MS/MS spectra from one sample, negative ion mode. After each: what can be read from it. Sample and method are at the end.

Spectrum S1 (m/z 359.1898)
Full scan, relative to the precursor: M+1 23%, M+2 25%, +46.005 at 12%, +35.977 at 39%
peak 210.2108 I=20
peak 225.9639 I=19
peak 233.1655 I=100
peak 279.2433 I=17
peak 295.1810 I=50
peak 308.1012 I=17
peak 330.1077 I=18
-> Ranked ion formulas (unconfirmed): C21H28ClN2O- (score 0.39, explains 44%). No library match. RT = 1808 s CE 21.5.

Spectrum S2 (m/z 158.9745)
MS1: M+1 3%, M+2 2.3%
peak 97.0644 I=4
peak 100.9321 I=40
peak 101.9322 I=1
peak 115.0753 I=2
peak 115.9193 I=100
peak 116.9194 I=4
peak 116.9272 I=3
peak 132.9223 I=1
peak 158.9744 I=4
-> Likely inorganic or metal-containing ion. Estimated probability 0.80. RT = 1809 s CE 21.5.

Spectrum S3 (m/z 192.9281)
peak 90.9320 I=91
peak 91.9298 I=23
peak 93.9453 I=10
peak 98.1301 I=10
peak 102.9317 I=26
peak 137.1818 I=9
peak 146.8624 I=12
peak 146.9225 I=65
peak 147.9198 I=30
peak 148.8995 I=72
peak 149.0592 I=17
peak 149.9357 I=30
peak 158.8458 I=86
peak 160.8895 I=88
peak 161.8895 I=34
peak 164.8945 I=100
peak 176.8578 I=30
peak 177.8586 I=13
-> Likely inorganic or metal-containing ion. Estimated probability 0.80. The spectrum may be mixed. RT = 1807 s CE 21.5.

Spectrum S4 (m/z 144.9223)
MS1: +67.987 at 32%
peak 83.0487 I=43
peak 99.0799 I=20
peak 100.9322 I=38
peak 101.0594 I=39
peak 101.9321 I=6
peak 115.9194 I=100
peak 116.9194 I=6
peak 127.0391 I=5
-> Likely inorganic or metal-containing ion. Estimated probability 0.80. RT = 1809 s CE 21.5.

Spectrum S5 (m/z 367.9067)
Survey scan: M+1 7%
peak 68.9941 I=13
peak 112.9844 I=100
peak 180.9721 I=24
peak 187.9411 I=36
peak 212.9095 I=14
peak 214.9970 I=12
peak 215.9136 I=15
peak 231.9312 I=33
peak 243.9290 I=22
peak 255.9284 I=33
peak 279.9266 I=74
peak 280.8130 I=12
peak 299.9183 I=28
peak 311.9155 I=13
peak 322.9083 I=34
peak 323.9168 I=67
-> Likely inorganic or metal-containing ion. Estimated probability 0.80. RT = 1808 s CE 21.5.

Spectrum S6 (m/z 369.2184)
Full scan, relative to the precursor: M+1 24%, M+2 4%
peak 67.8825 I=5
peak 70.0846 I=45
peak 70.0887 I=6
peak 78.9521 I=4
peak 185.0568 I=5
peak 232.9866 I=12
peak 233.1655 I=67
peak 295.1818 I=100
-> Tentative composition C22H29N2O3-. This scan alone may not settle the call. Estimated probability 0.76. RT = 1807 s CE 21.5.
Peak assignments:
- 233.1655 C14H21N2O-
- 295.1818 C19H23N2O- (C3H6O2 lost)

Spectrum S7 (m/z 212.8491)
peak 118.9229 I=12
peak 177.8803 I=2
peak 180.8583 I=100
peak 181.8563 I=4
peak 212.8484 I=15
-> Likely inorganic or metal-containing ion. Estimated probability 0.80. RT = 1809 s CE 21.5.

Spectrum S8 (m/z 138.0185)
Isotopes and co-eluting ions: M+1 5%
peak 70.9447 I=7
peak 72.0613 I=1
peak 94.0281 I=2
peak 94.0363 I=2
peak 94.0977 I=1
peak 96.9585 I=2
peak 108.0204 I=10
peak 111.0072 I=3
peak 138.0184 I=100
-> Likely inorganic or metal-containing ion. This scan alone may not settle the call. Estimated probability 0.78. RT = 1808 s CE 21.5.

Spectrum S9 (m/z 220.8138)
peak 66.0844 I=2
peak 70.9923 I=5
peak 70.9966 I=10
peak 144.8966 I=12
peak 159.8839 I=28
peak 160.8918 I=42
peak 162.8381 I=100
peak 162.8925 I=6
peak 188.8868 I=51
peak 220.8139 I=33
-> Likely inorganic or metal-containing ion. Estimated probability 0.80. The spectrum may be mixed. RT = 1808 s CE 21.5.

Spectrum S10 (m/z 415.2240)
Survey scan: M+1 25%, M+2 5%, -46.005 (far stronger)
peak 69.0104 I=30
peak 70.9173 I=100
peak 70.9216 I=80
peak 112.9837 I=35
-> Tentative composition C23H31N2O5-. This scan alone may not settle the call. Some main peaks are unassigned, so the spectrum may be mixed. RT = 1811 s CE 21.5.

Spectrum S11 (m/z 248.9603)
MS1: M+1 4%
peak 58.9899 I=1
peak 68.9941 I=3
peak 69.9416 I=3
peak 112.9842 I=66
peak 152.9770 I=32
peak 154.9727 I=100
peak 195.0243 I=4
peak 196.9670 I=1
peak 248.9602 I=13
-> Likely inorganic or metal-containing ion. Estimated probability 0.80. RT = 1807 s CE 21.5.

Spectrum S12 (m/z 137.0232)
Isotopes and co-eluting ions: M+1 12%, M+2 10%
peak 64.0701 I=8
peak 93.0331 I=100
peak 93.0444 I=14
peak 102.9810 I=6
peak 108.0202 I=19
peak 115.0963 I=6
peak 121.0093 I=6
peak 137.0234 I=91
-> Likely inorganic or metal-containing ion. This scan alone may not settle the call. Estimated probability 0.78. RT = 1808 s CE 21.5.

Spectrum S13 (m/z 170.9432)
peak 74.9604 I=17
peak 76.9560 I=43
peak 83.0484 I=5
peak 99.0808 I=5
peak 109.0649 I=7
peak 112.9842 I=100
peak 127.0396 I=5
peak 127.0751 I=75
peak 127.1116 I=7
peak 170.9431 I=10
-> Likely inorganic or metal-containing ion. Estimated probability 0.80. The spectrum may be mixed. RT = 1807 s CE 21.5.

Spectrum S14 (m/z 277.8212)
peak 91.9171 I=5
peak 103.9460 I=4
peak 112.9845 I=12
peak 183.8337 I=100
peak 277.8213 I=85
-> Likely inorganic or metal-containing ion. Estimated probability 0.65. RT = 1810 s CE 21.5.

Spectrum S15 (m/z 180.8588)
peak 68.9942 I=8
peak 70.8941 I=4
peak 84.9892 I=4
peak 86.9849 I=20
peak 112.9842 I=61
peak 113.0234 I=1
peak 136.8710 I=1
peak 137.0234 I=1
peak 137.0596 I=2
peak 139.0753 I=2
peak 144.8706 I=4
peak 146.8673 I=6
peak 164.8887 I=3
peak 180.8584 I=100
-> Likely inorganic or metal-containing ion. Estimated probability 0.80. The spectrum may be mixed. RT = 1810 s CE 21.5.

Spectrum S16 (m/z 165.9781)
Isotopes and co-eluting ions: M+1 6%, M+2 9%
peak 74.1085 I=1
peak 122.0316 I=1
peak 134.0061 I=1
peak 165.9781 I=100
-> Likely inorganic or metal-containing ion. This scan alone may not settle the call. Estimated probability 0.78. RT = 1808 s CE 21.5.

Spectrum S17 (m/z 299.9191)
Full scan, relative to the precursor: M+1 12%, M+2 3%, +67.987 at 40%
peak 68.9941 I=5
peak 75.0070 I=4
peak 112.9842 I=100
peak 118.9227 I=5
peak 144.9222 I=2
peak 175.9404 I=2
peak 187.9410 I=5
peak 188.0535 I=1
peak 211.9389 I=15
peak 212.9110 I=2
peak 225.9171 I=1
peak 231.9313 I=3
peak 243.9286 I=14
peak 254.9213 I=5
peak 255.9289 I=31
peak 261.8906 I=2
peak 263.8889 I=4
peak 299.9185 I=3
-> Likely inorganic or metal-containing ion. Estimated probability 0.80. RT = 1808 s CE 21.5.

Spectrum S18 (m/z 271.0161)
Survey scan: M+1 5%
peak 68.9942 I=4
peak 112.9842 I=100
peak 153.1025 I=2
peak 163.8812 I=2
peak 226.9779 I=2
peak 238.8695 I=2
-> Likely inorganic or metal-containing ion. Estimated probability 0.80. RT = 1808 s CE 21.5.

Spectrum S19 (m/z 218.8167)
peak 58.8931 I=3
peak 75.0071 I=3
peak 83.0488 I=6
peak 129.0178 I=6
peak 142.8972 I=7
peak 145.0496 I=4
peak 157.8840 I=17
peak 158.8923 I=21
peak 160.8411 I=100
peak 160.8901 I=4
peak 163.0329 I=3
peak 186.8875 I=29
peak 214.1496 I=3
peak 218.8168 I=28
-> Likely inorganic or metal-containing ion. Estimated probability 0.80. The spectrum may be mixed. RT = 1807 s CE 21.5.

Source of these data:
Organism or sample type: Solanum lycopersicum
Acquired on: Thermo Q Exactive Plus Orbitrap
Treatment: hypoxia (48 h waterlogging)
Material: roots
Extract: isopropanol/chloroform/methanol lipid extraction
Method: C30 reversed phase, negative mode
Strain: Moneymaker
This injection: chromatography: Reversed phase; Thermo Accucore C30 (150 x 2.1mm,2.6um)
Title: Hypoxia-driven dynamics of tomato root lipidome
